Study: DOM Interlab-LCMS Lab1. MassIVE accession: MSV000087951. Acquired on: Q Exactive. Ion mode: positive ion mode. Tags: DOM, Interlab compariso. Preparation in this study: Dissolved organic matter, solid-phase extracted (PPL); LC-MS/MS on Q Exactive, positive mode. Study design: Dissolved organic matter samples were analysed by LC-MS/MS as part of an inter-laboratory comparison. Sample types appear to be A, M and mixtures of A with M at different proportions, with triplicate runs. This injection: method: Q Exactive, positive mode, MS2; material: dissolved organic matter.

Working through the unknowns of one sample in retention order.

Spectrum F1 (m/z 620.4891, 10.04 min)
strong (>30%): 290.2118 [C18H28NO2+] 620.4893 [C37H66NO6+ precursor]
medium (5-30%): 308.2224 [C18H30NO3+] 382.2590 [C21H36NO5+]
weak (<5%): 95.0855 [C7H11+] 104.1073 [C5H14NO+] 184.0739 262.2170 [C17H28NO+] 313.2752 364.2480 [C21H34NO4+]
Annotation: Tentative composition C37H66NO6+. (p = 0.84)

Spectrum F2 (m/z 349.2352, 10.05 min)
strong (>30%): 349.2357 [C19H34NaO4+ precursor]
medium (5-30%): 81.0701 [C6H9+] 95.0856 [C7H11+] 109.1012 [C8H13+] 314.2780
weak (<5%): 83.0859 [C6H11+] 85.1015 [C6H13+] 96.0890 123.1173 [C9H15+] 240.2408
Annotation: C19H34NaO4+; most likely C19H34O4 as [M+Na]+. No structure assigned. This ion alone may not settle the call. (p = 0.74)

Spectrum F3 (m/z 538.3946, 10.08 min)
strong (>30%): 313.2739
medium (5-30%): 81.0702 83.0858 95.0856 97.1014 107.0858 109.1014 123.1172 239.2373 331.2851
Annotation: Formula candidates: C27H56NO9+ (score 0.70, explains 83%). If right, neutral C27H52O9, [M+NH4]+. Under C27H56NO9+: fragment formulas: 331.2851 C19H39O4+, 313.2739 C19H37O3+, 239.2373 C16H31O+, 123.1172 C9H15+, 109.1014 C8H13+, 107.0858 C8H11+, 97.1014 C7H13+, 95.0856 C7H11+, 83.0858 C6H11+, 81.0702 C6H9+.
